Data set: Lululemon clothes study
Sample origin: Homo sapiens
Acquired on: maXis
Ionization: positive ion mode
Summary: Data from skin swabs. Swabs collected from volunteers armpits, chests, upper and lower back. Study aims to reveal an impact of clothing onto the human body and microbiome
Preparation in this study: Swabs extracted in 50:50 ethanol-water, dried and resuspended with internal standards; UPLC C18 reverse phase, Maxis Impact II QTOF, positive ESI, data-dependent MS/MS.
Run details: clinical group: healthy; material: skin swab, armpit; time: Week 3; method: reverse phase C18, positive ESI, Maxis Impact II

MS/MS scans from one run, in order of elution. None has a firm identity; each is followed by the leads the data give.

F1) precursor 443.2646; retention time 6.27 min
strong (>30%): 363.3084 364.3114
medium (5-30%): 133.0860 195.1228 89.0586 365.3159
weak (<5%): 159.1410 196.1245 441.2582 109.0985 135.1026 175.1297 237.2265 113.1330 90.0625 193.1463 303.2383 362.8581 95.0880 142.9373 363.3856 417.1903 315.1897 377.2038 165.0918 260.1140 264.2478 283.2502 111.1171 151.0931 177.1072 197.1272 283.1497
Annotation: Likely CCCCCCCCCCCCOCCOCCOCCOCCOS(=O)(=O)O or a close isomer (C20H42O8S, [M+H]+). Likely class: Organic sulfuric acids and derivatives.
Candidates for C20H42O8S [M+H]+, with the chance of each: CCCCCCCCCCCCOCCOCCOCCOCCOS(=O)(=O)O, p=0.71 | not listed, p=0.29
Peaks: 89.0586 C4H9O2+ | 113.1330 C8H17+ | 133.0860 C6H13O3+ | 135.1026 C6H15O3+ | 195.1228 C8H19O5+ | 303.2383 C17H35O2S+ | 363.3084 C20H43O5+ (loss of SO3)

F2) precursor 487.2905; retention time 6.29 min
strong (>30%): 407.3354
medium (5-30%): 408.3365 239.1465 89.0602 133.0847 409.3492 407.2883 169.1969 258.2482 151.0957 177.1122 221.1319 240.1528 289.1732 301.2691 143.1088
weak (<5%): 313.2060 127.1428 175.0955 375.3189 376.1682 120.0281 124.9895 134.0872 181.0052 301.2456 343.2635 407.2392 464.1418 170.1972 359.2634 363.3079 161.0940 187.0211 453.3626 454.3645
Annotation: Likely C12-alkyl-5-ethoxy-sulfate, CCCCCCCCCCCCOCCOCCOCCOCCOCCOS(=O)(=O)O or a close isomer (C22H46O9S, [M+H]+).
Candidates for C22H46O9S [M+H]+, with the chance of each: C12-alkyl-5-ethoxy-sulfate, CCCCCCCCCCCCOCCOCCOCCOCCOCCOS(=O)(=O)O, p=0.70 | not listed, p=0.30
Peaks: 89.0602 C4H9O2+ | 133.0847 C6H13O3+ | 151.0957 C6H15O4+ | 169.1969 C12H25+ | 175.0955 C8H15O4+ | 177.1122 C8H17O4+ | 221.1319 C17H17+ | 407.3354 C22H47O6+ (loss of SO3)

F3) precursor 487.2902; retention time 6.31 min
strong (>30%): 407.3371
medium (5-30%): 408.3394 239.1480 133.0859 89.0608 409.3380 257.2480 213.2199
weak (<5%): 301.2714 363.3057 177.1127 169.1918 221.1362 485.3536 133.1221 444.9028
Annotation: Tentatively C12-alkyl-5-ethoxy-sulfate, CCCCCCCCCCCCOCCOCCOCCOCCOCCOS(=O)(=O)O or a related isomer (C22H46O9S, [M+H]+). A better scan would help confirm this.
Candidates for C22H46O9S [M+H]+, with the chance of each: C12-alkyl-5-ethoxy-sulfate, CCCCCCCCCCCCOCCOCCOCCOCCOCCOS(=O)(=O)O, p=0.70 | not listed, p=0.30
Peaks: 89.0608 C4H9O2+ | 133.0859 C6H13O3+ | 213.2199 C14H29O+ | 257.2480 C16H33O2+ | 301.2714 C18H37O3+ | 407.3371 C22H47O6+ (loss of SO3)

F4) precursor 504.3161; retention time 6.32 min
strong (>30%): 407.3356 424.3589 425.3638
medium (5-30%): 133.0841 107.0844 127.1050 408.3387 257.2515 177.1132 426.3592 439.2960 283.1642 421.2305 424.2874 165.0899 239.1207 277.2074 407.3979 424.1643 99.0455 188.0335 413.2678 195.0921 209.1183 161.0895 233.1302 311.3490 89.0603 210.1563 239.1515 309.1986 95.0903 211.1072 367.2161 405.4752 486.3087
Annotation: Best ion formula, uncertain: C22H50NO9S+. A better scan would help confirm this.
Candidates for C22H46O9S [M+NH4]+, with the chance of each: C12-alkyl-5-ethoxy-sulfate, CCCCCCCCCCCCOCCOCCOCCOCCOCCOS(=O)(=O)O, p=0.33 | not listed, p=0.67
Peaks: 89.0603 C4H9O2+ | 99.0455 C5H7O2+ | 107.0844 C8H11+ | 133.0841 C6H13O3+ | 165.0899 C10H13O2+ | 177.1132 C8H17O4+ | 233.1302 C18H17+ | 407.3356 C22H47O6+ (loss of H3NO3S) | 424.2874 C20H42NO8+ (loss of C2H8OS) | 486.3087 C22H48NO8S+ (loss of H2O)

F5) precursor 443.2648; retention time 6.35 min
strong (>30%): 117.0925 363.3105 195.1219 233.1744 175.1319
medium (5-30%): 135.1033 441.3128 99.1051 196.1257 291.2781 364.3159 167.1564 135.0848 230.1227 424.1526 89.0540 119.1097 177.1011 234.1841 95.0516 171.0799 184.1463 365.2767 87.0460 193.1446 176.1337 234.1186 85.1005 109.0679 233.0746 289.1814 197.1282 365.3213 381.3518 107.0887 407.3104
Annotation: Tentatively CCCCCCCCCCCCOCCOCCOCCOCCOS(=O)(=O)O or a related isomer (C20H42O8S, [M+H]+). A better scan would help confirm this.
Candidates for C20H42O8S [M+H]+, with the chance of each: CCCCCCCCCCCCOCCOCCOCCOCCOS(=O)(=O)O, p=0.69 | not listed, p=0.31
Peaks: 85.1005 C6H13+ | 87.0460 C4H7O2+ | 117.0925 C6H13O2+ | 135.0848 C6H15OS+ | 135.1033 C6H15O3+ | 171.0799 C12H11O+ | 175.1319 C9H19O3+ | 193.1446 C9H21O4+ | 233.1744 C12H25O4+ | 363.3105 C20H43O5+ (loss of SO3)

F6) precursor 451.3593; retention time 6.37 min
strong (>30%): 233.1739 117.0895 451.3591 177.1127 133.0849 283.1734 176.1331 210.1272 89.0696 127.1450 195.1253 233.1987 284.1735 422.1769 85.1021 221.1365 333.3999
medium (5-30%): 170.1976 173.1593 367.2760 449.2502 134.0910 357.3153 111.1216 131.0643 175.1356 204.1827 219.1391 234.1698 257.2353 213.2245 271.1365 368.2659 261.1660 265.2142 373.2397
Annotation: Best ion formula, uncertain: C24H51O7+. A better scan would help confirm this. Much of the strong signal is not assigned to this ion.

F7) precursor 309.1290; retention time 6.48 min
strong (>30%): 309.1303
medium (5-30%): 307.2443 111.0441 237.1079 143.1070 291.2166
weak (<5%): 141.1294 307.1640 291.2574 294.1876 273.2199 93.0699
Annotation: The ion is C14H22NaO6+. Another ion of the same compound would help confirm this.

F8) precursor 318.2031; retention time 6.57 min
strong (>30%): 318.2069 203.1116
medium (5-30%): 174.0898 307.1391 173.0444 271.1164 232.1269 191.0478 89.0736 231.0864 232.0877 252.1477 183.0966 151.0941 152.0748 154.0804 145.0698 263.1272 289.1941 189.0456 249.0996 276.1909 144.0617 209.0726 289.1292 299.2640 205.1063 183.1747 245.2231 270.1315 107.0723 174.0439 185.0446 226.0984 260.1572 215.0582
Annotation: Best ion formula, uncertain: C19H28NO3+. A better scan would help confirm this.

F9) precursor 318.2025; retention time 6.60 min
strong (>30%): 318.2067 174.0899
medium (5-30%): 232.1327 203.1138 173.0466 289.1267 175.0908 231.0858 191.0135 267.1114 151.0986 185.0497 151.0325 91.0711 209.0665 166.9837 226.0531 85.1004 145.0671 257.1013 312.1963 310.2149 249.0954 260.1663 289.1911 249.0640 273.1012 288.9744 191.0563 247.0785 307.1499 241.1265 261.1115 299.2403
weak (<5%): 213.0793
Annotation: Best ion formula, uncertain: C19H28NO3+. A better scan would help confirm this. Much of the strong signal is not assigned to this ion.

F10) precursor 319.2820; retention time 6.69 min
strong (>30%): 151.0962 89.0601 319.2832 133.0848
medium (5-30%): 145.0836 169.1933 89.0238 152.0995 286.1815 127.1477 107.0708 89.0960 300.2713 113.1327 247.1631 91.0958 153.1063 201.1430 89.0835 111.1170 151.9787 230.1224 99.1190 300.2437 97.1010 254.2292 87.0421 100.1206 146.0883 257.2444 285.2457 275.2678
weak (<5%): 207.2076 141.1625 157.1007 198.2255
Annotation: Ion C18H39O4+, likely [M+H]+ of C18H38O4; structure open. Likely class: Organooxygen compounds.
Candidates for C18H38O4 [M+H]+, with the chance of each: Triethylene Glycol Monododecyl Ether, CCCCCCCCCCCCOCCOCCOCCO, p=0.19 | not listed, p=0.81
Peaks: 89.0238 C3H5O3+ | 89.0960 C5H13O+ | 97.1010 C7H13+ | 107.0708 C4H11O3+ | 111.1170 C8H15+ | 113.1327 C8H17+ | 127.1477 C9H19+ | 141.1625 C10H21+ | 151.0962 C6H15O4+ | 169.1933 C12H25+ | 285.2457 C17H33O3+ (loss of CH6O) | 319.2832 precursor

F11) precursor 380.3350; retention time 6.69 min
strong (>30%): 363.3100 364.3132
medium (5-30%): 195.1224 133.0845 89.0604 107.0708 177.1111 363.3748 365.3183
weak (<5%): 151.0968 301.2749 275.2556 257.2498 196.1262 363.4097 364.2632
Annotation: Likely 3,6,9,12-Tetraoxatetracosan-1-ol, CCCCCCCCCCCCOCCOCCOCCOCCO or a close isomer (C20H42O5, [M+NH4]+).
Candidates for C20H42O5 [M+NH4]+, with the chance of each: 3,6,9,12-Tetraoxatetracosan-1-ol, CCCCCCCCCCCCOCCOCCOCCOCCO, p=0.82 | not listed, p=0.18
Peaks: 107.0708 C4H11O3+ | 151.0968 C6H15O4+ | 195.1224 C8H19O5+ | 363.3100 C20H43O5+ (loss of NH3)

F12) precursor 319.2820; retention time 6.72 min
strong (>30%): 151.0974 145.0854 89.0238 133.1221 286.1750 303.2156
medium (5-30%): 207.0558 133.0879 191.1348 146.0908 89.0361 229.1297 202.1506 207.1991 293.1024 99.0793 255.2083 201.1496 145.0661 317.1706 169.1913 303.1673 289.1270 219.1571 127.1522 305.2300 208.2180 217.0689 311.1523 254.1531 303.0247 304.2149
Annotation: The ion is C18H39O4+. A better scan would help confirm this.

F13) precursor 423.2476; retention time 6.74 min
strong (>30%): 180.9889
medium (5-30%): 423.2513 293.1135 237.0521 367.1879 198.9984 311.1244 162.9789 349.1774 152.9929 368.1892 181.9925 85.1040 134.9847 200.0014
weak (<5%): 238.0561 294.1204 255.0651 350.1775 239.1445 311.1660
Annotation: Likely dibutyl 2-dibutoxyphosphorylbutanedioate, CCCCOC(=O)CC(C(=O)OCCCC)P(=O)(OCCCC)OCCCC (C20H39O7P, [M+H]+).
Candidates for C20H39O7P [M+H]+, with the chance of each: dibutyl 2-dibutoxyphosphorylbutanedioate, CCCCOC(=O)CC(C(=O)OCCCC)P(=O)(OCCCC)OCCCC, p=0.75 | not listed, p=0.25
Peaks: 134.9847 C3H4O4P+ | 162.9789 C4H4O5P+ | 180.9889 C4H6O6P+ | 198.9984 C4H8O7P+ | 237.0521 C8H14O6P+ | 255.0651 C8H16O7P+ | 293.1135 C12H22O6P+ | 311.1244 C12H24O7P+ | 349.1774 C16H30O6P+ (loss of C4H10O) | 367.1879 C16H32O7P+ (loss of C4H8) | 423.2513 precursor

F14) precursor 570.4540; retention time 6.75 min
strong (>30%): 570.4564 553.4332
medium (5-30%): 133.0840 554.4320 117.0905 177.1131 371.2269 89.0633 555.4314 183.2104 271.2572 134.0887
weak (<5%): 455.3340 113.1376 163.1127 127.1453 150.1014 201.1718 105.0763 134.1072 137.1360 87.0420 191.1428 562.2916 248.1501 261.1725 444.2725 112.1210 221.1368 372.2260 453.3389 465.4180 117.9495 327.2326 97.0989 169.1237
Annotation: The ion is C29H64NO9+. A better scan would help confirm this.
Peaks: 117.0905 C6H13O2+ | 163.1127 C11H15O+ | 169.1237 C10H17O2+ | 177.1131 C8H17O4+ | 183.2104 C13H27+ | 191.1428 C13H19O+ | 221.1368 C10H21O5+ | 248.1501 C11H22NO5+ | 371.2269 C16H35O9+ | 372.2260 C15H34NO9+ | 453.3389 C23H49O8+ | 553.4332 C29H61O9+ (loss of NH3) | 554.4320 C28H60NO9+ (loss of CH4) | 570.4564 precursor

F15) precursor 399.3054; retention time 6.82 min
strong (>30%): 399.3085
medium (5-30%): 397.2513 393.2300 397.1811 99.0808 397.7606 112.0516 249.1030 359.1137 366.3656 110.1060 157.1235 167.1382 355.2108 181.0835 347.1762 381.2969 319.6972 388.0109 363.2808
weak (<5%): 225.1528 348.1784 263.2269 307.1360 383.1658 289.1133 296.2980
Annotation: Best ion formula, uncertain: C21H44NaO5+. Another ion of the same compound would help confirm this.
